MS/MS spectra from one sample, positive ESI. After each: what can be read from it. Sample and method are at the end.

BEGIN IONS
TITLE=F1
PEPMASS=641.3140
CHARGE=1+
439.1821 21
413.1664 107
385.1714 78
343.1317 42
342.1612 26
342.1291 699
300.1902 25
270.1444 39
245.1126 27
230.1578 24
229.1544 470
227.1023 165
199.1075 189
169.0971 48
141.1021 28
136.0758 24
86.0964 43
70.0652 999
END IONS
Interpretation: Best ion formula, uncertain: C28H45N6O11+. It comes off at 2.9 min.
Peaks:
  70.0652 = C4H8N+
  86.0964 = C5H12N+
  169.0971 = C8H13N2O2+
  199.1075 = C9H15N2O3+
  227.1023 = C10H15N2O4+
  229.1544 = C11H21N2O3+
  342.1291 = C14H20N3O7+
  413.1664 = C17H25N4O8+

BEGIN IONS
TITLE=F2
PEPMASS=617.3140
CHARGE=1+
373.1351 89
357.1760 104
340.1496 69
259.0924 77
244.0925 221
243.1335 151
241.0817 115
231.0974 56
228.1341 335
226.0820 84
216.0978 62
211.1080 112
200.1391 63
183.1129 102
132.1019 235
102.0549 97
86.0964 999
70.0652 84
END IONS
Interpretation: Ion C26H45N6O11+, likely [M+H]+ of C26H44N6O11; structure open. It comes off at 2.9 min.
Peaks:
  70.0652 = C4H8N+
  86.0964 = C5H12N+
  102.0549 = C4H8NO2+
  132.1019 = C6H14NO2+
  183.1129 = C9H15N2O2+
  200.1391 = C9H18N3O2+
  211.1080 = C10H15N2O3+
  216.0978 = C8H14N3O4+
  226.0820 = C9H12N3O4+
  228.1341 = C10H18N3O3+
  231.0974 = C9H15N2O5+
  241.0817 = C10H13N2O5+
  243.1335 = C11H19N2O4+
  244.0925 = C9H14N3O5+
  259.0924 = C10H15N2O6+
  340.1496 = C15H22N3O6+
  373.1351 = C14H21N4O8+

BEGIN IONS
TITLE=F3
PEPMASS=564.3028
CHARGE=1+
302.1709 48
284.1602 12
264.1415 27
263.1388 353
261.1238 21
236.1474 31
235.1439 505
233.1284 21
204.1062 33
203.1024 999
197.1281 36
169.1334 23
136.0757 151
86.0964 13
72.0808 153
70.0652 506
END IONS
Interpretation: Best ion formula, uncertain: C27H42N5O8+. It comes off at 2.9 min.
Peaks:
  70.0652 = C4H8N+
  72.0808 = C4H10N+
  136.0757 = C8H10NO+
  203.1024 = C8H15N2O4+
  235.1439 = C13H19N2O2+
  263.1388 = C14H19N2O3+
  302.1709 = C13H24N3O5+

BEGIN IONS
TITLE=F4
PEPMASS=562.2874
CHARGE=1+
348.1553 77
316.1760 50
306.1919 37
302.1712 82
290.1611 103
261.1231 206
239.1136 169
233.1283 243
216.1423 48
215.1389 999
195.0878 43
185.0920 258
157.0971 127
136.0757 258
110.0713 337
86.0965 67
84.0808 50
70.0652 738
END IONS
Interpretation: Ion C27H40N5O8+, likely [M+H]+ of C27H39N5O8; structure open. It comes off at 2.9 min.
Peaks:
  70.0652 = C4H8N+
  84.0808 = C5H10N+
  86.0965 = C5H12N+
  110.0713 = C5H8N3+
  136.0757 = C8H10NO+
  157.0971 = C7H13N2O2+
  185.0920 = C8H13N2O3+
  195.0878 = C8H11N4O2+
  215.1389 = C10H19N2O3+
  233.1283 = C13H17N2O2+
  239.1136 = C10H15N4O3+
  261.1231 = C14H17N2O3+
  290.1611 = C14H20N5O2+
  302.1712 = C13H24N3O5+
  348.1553 = C17H22N3O5+

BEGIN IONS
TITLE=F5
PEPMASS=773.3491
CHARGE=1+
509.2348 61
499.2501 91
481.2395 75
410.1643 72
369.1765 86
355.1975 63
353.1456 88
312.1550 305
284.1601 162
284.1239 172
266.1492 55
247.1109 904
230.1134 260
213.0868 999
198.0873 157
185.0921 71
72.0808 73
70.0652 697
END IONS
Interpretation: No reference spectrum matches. No formula scored well. Small ions: 72.0808 C4H10N+, 70.0652 C4H8N+. It comes off at 3.0 min.

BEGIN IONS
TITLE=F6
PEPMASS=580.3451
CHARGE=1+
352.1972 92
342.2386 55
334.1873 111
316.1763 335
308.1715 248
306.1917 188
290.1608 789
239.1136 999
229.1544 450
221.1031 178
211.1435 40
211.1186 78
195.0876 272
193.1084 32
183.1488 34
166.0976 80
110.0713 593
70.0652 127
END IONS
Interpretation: Best ion formula, uncertain: C27H46N7O7+. Likely class: Polypeptides. It comes off at 3.0 min.
Chance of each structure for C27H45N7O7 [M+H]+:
  CCC(C)C(NC(=O)C1CCCN1C(=O)C(NC(=O)C(N)Cc1cnc[nH]1)C(C)O)C(=O)NC(CC(C)C)C(=O)O (in silico) 6%
  CCC(C)C(NC(=O)C1CCCN1)C(=O)NC(Cc1cnc[nH]1)C(=O)NC(C(=O)NC(CC(C)C)C(=O)O)C(C)O (in silico) 4%
  CCC(C)C(N)C(=O)NC(C(=O)NC(Cc1cnc[nH]1)C(=O)N1CCCC1C(=O)NC(C(=O)O)C(C)CC)C(C)O (in silico) 4%
  something else 86%
Peaks:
  70.0652 = C4H8N+
  110.0713 = C5H8N3+
  166.0976 = C8H12N3O+
  195.0876 = C8H11N4O2+
  211.1186 = C9H15N4O2+
  221.1031 = C10H13N4O2+
  229.1544 = C11H21N2O3+
  239.1136 = C10H15N4O3+
  290.1608 = C14H20N5O2+
  308.1715 = C14H22N5O3+
  334.1873 = C16H24N5O3+
  342.2386 = C17H32N3O4+
  352.1972 = C16H26N5O4+

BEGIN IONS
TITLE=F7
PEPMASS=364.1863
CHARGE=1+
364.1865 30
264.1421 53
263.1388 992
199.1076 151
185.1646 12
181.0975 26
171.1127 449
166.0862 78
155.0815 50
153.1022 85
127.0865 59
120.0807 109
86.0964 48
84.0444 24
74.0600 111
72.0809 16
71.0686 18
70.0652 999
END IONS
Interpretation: [M+H]+ of C18H25N3O5; probably Thr-Pro-Phe, CC(O)C(N)C(=O)N1CCCC1C(=O)NC(Cc1ccccc1)C(=O)O or a near isomer. Likely class: Polypeptides. It comes off at 3.0 min.
Chance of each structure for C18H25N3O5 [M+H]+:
  Thr-Pro-Phe, CC(O)C(N)C(=O)N1CCCC1C(=O)NC(Cc1ccccc1)C(=O)O 72%
  something else 28%
Peaks:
  70.0652 = C4H8N+
  74.0600 = C3H8NO+
  86.0964 = C5H12N+
  120.0807 = C8H10N+
  127.0865 = C6H11N2O+
  153.1022 = C8H13N2O+
  155.0815 = C7H11N2O2+
  166.0862 = C9H12NO2+
  171.1127 = C8H15N2O2+
  199.1076 = C9H15N2O3+
  263.1388 = C14H19N2O3+
  364.1865 = precursor

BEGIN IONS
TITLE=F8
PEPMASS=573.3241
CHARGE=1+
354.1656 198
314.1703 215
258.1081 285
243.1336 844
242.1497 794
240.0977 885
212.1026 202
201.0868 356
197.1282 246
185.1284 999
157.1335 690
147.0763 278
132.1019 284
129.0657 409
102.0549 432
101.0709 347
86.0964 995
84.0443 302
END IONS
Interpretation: Best ion formula, uncertain: C25H45N6O9+. It comes off at 3.0 min.
Peaks:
  84.0443 = C4H6NO+
  86.0964 = C5H12N+
  101.0709 = C4H9N2O+
  102.0549 = C4H8NO2+
  129.0657 = C5H9N2O2+
  132.1019 = C6H14NO2+
  147.0763 = C5H11N2O3+
  157.1335 = C8H17N2O+
  185.1284 = C9H17N2O2+
  197.1282 = C10H17N2O2+
  201.0868 = C8H13N2O4+
  212.1026 = C9H14N3O3+
  240.0977 = C10H14N3O4+
  242.1497 = C11H20N3O3+
  243.1336 = C11H19N2O4+
  258.1081 = C10H16N3O5+
  314.1703 = C14H24N3O5+
  354.1656 = C16H24N3O6+

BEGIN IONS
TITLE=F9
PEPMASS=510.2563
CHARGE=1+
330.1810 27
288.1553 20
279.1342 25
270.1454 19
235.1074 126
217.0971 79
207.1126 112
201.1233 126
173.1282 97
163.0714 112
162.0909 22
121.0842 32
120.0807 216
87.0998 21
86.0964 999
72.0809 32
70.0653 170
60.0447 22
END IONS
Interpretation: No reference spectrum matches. Tentative formulas, best first: C23H36N5O8+ (score 0.11, explains 97%). Small ions: 173.1282 C8H17N2O2+, 120.0807 C8H10N+, 86.0964 C5H12N+, 70.0653 C4H8N+. It comes off at 3.1 min.

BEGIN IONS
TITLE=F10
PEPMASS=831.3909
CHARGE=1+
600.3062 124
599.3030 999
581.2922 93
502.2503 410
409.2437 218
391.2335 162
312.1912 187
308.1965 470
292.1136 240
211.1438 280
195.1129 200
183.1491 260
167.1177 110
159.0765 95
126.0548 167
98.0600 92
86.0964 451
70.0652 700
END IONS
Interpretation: Best ion formula, uncertain: C43H55N6O11+. It comes off at 3.0 min.
Peaks:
  70.0652 = C4H8N+
  86.0964 = C5H12N+
  98.0600 = C5H8NO+
  126.0548 = C6H8NO2+
  159.0765 = C6H11N2O3+
  167.1177 = C9H15N2O+
  183.1491 = C10H19N2O+
  195.1129 = C10H15N2O2+
  211.1438 = C11H19N2O2+
  292.1136 = C10H18N3O7+
  308.1965 = C16H26N3O3+
  312.1912 = C15H26N3O4+
  502.2503 = C21H36N5O9+
  581.2922 = C26H41N6O9+
  599.3030 = C26H43N6O10+

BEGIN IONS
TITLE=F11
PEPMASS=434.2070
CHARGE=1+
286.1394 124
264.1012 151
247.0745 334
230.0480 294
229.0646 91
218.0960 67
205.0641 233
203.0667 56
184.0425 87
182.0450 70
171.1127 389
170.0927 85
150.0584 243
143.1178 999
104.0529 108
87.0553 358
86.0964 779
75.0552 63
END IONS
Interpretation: Ion C17H32N5O6S+, likely [M+H]+ of C17H31N5O6S; structure open. It comes off at 2.9 min.
Peaks:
  75.0552 = C2H7N2O+
  86.0964 = C5H12N+
  87.0553 = C3H7N2O+
  104.0529 = C4H10NS+
  143.1178 = C7H15N2O+
  150.0584 = C5H12NO2S+
  170.0927 = C7H12N3O2+
  171.1127 = C8H15N2O2+
  182.0450 = C8H8NO4+
  184.0425 = C8H10NO2S+
  203.0667 = C7H11N2O5+
  230.0480 = C9H12NO4S+
  247.0745 = C9H15N2O4S+
  264.1012 = C9H18N3O4S+
  286.1394 = C12H20N3O5+

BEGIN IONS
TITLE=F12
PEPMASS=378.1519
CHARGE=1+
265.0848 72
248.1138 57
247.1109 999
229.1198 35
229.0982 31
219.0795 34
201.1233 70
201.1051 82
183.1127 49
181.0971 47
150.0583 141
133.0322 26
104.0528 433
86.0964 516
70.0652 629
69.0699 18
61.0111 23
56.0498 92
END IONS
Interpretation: Ion C15H28N3O4S2+, likely [M+H]+ of C15H27N3O4S2; structure open. Likely class: Carboxylic acids and derivatives. It comes off at 2.9 min.
Chance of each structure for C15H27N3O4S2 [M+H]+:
  Met-Pro-Met, CSCCC(N)C(=O)N1CCCC1C(=O)NC(CCSC)C(=O)O 39%
  Pro-Met-Met, CSCCC(NC(=O)C(CCSC)NC(=O)C1CCCN1)C(=O)O 14%
  Met-Met-Pro, CSCCC(N)C(=O)NC(CCSC)C(=O)N1CCCC1C(=O)O 12%
  something else 35%
Peaks:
  56.0498 = C3H6N+
  70.0652 = C4H8N+
  86.0964 = C5H12N+
  104.0528 = C4H10NS+
  150.0583 = C5H12NO2S+
  181.0971 = C9H13N2O2+
  183.1127 = C9H15N2O2+
  201.1051 = C9H17N2OS+
  201.1233 = C9H17N2O3+
  247.1109 = C10H19N2O3S+

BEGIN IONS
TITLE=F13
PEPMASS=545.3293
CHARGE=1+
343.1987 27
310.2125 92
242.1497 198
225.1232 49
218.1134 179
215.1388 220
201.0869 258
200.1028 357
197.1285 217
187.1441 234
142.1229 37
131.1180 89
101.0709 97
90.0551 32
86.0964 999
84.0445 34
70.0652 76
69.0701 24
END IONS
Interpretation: Best ion formula, uncertain: C24H45N6O8+. It comes off at 3.0 min.
Peaks:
  70.0652 = C4H8N+
  86.0964 = C5H12N+
  101.0709 = C4H9N2O+
  131.1180 = C6H15N2O+
  187.1441 = C9H19N2O2+
  197.1285 = C10H17N2O2+
  200.1028 = C8H14N3O3+
  201.0869 = C8H13N2O4+
  215.1388 = C10H19N2O3+
  218.1134 = C8H16N3O4+
  225.1232 = C11H17N2O3+
  242.1497 = C11H20N3O3+
  310.2125 = C16H28N3O3+

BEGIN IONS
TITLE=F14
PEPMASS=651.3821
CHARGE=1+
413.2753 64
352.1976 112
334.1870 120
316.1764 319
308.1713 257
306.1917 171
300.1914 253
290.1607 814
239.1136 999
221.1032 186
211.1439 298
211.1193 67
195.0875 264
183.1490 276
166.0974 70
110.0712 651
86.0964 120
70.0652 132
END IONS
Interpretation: Ion C30H51N8O8+, likely [M+H]+ of C30H50N8O8; structure open. It comes off at 2.9 min.
Chance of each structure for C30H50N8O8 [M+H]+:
  CCC(C)C(NC(=O)C1CCCN1C(=O)C(CC(C)C)NC(=O)C(Cc1cnc[nH]1)NC(=O)C(N)C(C)O)C(=O)NC(C)C(=O)O (in silico) 20%
  something else 80%
Peaks:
  70.0652 = C4H8N+
  86.0964 = C5H12N+
  110.0712 = C5H8N3+
  166.0974 = C8H12N3O+
  183.1490 = C10H19N2O+
  195.0875 = C8H11N4O2+
  211.1193 = C9H15N4O2+
  211.1439 = C11H19N2O2+
  221.1032 = C10H13N4O2+
  239.1136 = C10H15N4O3+
  290.1607 = C14H20N5O2+
  300.1914 = C14H26N3O4+
  308.1713 = C14H22N5O3+
  316.1764 = C16H22N5O2+
  334.1870 = C16H24N5O3+
  352.1976 = C16H26N5O4+
  413.2753 = C20H37N4O5+

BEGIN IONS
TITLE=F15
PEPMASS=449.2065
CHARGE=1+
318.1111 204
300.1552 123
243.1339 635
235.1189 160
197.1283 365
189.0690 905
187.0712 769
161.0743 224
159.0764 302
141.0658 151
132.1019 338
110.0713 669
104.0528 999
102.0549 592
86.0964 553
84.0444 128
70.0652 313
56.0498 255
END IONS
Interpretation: Ion C18H33N4O7S+, likely [M+H]+ of C18H32N4O7S; structure open. It comes off at 2.9 min.
Peaks:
  56.0498 = C3H6N+
  70.0652 = C4H8N+
  84.0444 = C4H6NO+
  86.0964 = C5H12N+
  102.0549 = C4H8NO2+
  104.0528 = C4H10NS+
  110.0713 = C5H8N3+
  132.1019 = C6H14NO2+
  141.0658 = C6H9N2O2+
  159.0764 = C6H11N2O3+
  161.0743 = C6H13N2OS+
  187.0712 = C7H11N2O4+
  197.1283 = C10H17N2O2+
  235.1189 = C11H15N4O2+
  243.1339 = C11H19N2O4+
  300.1552 = C13H22N3O5+
  318.1111 = C12H20N3O5S+

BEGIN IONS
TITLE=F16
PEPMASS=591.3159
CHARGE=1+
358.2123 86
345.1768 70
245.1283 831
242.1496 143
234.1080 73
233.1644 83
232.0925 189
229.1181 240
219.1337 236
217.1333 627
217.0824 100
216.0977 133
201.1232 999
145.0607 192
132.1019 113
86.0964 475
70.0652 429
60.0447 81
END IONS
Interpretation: Ion C28H43N6O8+, likely [M+H]+ of C28H42N6O8; structure open. This scan alone may not settle the call. It comes off at 3.0 min.
Peaks:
  60.0447 = C2H6NO+
  70.0652 = C4H8N+
  86.0964 = C5H12N+
  132.1019 = C6H14NO2+
  145.0607 = C5H9N2O3+
  201.1232 = C9H17N2O3+
  216.0977 = C8H14N3O4+
  217.1333 = C13H17N2O+
  219.1337 = C9H19N2O4+
  229.1181 = C10H17N2O4+
  232.0925 = C8H14N3O5+
  233.1644 = C14H21N2O+
  234.1080 = C8H16N3O5+
  242.1496 = C11H20N3O3+
  245.1283 = C14H17N2O2+
  345.1768 = C14H25N4O6+
  358.2123 = C20H28N3O3+

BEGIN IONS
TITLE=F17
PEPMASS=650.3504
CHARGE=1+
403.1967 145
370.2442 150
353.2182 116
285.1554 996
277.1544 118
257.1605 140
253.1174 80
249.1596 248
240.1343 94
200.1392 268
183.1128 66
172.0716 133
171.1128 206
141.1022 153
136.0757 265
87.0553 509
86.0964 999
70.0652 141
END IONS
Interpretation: Best ion formula, uncertain: C30H48N7O9+. It comes off at 3.1 min.
Peaks:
  70.0652 = C4H8N+
  86.0964 = C5H12N+
  87.0553 = C3H7N2O+
  136.0757 = C8H10NO+
  141.1022 = C7H13N2O+
  171.1128 = C8H15N2O2+
  172.0716 = C6H10N3O3+
  183.1128 = C9H15N2O2+
  200.1392 = C9H18N3O2+
  240.1343 = C11H18N3O3+
  249.1596 = C14H21N2O2+
  253.1174 = C12H17N2O4+
  257.1605 = C11H21N4O3+
  277.1544 = C15H21N2O3+
  285.1554 = C12H21N4O4+
  353.2182 = C17H29N4O4+

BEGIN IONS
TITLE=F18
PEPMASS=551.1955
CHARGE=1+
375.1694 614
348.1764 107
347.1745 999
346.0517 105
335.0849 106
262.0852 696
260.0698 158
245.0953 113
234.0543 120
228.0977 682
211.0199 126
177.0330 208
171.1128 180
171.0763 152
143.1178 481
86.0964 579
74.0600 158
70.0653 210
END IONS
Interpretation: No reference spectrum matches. Tentative formulas, best first: C28H31N4O6S+ (score 0.23, explains 97%). Small ions: 171.1128 C8H15N2O2+, 171.0763 C7H11N2O3+, 143.1178 C7H15N2O+, 86.0964 C5H12N+, 74.0600 C3H8NO+, 70.0653 C4H8N+. It comes off at 2.9 min.

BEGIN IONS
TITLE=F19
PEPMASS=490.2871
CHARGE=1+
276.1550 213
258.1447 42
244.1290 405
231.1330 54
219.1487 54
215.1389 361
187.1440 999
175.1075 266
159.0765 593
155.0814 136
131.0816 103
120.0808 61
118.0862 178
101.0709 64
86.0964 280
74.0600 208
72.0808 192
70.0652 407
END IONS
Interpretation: Ion C21H40N5O8+, likely [M+H]+ of C21H39N5O8; structure open. It comes off at 2.9 min.
Chance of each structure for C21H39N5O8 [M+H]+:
  CCC(C)C(NC(=O)C(N)C(C)O)C(=O)NCC(=O)NC(C(=O)NC(C(=O)O)C(C)C)C(C)O (in silico) 10%
  something else 90%
Peaks:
  70.0652 = C4H8N+
  72.0808 = C4H10N+
  74.0600 = C3H8NO+
  86.0964 = C5H12N+
  101.0709 = C4H9N2O+
  118.0862 = C5H12NO2+
  120.0808 = C8H10N+
  131.0816 = C5H11N2O2+
  155.0814 = C7H11N2O2+
  159.0765 = C6H11N2O3+
  175.1075 = C7H15N2O3+
  187.1440 = C9H19N2O2+
  215.1389 = C10H19N2O3+
  219.1487 = C13H19N2O+
  231.1330 = C10H19N2O4+
  244.1290 = C10H18N3O4+
  258.1447 = C11H20N3O4+
  276.1550 = C11H22N3O5+

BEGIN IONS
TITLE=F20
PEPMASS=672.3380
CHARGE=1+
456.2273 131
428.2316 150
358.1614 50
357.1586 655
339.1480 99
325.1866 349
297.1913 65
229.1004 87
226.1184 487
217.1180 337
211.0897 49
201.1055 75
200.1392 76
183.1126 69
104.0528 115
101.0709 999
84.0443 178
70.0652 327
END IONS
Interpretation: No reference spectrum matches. Tentative formulas, best first: C29H50N7O9S+ (score 0.15, explains 100%). Small ions: 101.0709 C4H9N2O+, 84.0443 C4H6NO+, 70.0652 C4H8N+. It comes off at 3.0 min.

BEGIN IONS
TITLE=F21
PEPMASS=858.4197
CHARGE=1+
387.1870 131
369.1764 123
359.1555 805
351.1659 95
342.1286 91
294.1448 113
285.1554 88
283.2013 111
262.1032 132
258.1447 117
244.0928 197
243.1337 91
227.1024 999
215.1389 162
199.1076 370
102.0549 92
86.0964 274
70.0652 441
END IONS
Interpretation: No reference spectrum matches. No formula scored well. Small ions: 102.0549 C4H8NO2+, 86.0964 C5H12N+, 70.0652 C4H8N+. It comes off at 2.9 min.

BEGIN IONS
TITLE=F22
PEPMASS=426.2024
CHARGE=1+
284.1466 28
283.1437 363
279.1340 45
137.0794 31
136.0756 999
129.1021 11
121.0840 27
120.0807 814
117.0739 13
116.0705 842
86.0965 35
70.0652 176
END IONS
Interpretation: [M+H]+ of C23H27N3O5; probably Phe-Tyr-Pro, NC(Cc1ccccc1)C(=O)NC(Cc1ccc(O)cc1)C(=O)N1CCCC1C(=O)O or a near isomer. It comes off at 3.1 min.
Chance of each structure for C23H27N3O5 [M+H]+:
  Phe-Tyr-Pro, NC(Cc1ccccc1)C(=O)NC(Cc1ccc(O)cc1)C(=O)N1CCCC1C(=O)O 76%
  something else 24%
Peaks:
  70.0652 = C4H8N+
  116.0705 = C5H10NO2+
  120.0807 = C8H10N+
  136.0756 = C8H10NO+
  279.1340 = C14H19N2O4+
  283.1437 = C17H19N2O2+

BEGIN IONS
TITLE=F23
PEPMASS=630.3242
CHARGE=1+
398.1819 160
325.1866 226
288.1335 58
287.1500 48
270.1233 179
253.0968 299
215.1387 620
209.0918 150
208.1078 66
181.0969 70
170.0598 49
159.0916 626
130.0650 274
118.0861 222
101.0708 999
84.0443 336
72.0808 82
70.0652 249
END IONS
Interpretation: Ion C30H44N7O8+, likely [M+H]+ of C30H43N7O8; structure open. It comes off at 3.0 min.
Chance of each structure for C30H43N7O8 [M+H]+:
  CC(C)C(NC(=O)C1CCCN1C(=O)C(NC(=O)C(Cc1c[nH]c2ccccc12)NC(=O)C(N)CCC(N)=O)C(C)O)C(=O)O (in silico) 7%
  CC(C)C(NC(=O)C1CCCN1C(=O)C(CCC(N)=O)NC(=O)C(NC(=O)C(N)Cc1c[nH]c2ccccc12)C(C)O)C(=O)O (in silico) 6%
  something else 87%
Peaks:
  70.0652 = C4H8N+
  72.0808 = C4H10N+
  84.0443 = C4H6NO+
  101.0708 = C4H9N2O+
  118.0861 = C5H12NO2+
  130.0650 = C9H8N+
  159.0916 = C10H11N2+
  170.0598 = C11H8NO+
  181.0969 = C9H13N2O2+
  208.1078 = C10H14N3O2+
  209.0918 = C10H13N2O3+
  215.1387 = C10H19N2O3+
  253.0968 = C15H13N2O2+
  270.1233 = C15H16N3O2+
  287.1500 = C15H19N4O2+
  288.1335 = C15H18N3O3+

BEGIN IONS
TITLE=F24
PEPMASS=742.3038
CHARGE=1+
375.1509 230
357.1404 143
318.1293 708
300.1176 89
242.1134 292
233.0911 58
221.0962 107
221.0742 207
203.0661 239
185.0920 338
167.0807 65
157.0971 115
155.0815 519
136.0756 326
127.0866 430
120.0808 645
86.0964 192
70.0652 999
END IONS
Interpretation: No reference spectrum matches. Tentative formulas, best first: C34H44N7O12+ (score 0.16, explains 93%). Small ions: 157.0971 C7H13N2O2+, 155.0815 C7H11N2O2+, 136.0756 C8H10NO+, 127.0866 C6H11N2O+, 120.0808 C8H10N+, 86.0964 C5H12N+, 70.0652 C4H8N+. It comes off at 3.1 min.

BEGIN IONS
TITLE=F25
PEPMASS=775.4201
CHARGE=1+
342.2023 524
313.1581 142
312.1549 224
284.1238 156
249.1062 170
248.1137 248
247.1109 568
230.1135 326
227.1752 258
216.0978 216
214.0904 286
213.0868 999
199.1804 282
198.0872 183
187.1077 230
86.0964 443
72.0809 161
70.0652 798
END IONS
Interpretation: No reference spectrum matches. No formula scored well. Small ions: 86.0964 C5H12N+, 72.0809 C4H10N+, 70.0652 C4H8N+. It comes off at 3.0 min.

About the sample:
Species named by the depositors: Mammalia
Acquired on: Q Exactive
Run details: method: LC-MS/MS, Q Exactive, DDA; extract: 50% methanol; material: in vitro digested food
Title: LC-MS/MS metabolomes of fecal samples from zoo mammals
